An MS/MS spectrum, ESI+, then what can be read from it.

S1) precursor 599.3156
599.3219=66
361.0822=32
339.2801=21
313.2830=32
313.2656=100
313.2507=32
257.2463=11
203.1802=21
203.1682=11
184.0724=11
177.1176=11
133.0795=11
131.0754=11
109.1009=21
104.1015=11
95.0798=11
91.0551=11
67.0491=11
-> By mass alone: 109.1009 C8H13+, 91.0551 C7H7+. RT 187 s.

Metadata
Organism or sample type: Homo sapiens
Acquired on: ABI Sciex 6600 TripleTOF
Run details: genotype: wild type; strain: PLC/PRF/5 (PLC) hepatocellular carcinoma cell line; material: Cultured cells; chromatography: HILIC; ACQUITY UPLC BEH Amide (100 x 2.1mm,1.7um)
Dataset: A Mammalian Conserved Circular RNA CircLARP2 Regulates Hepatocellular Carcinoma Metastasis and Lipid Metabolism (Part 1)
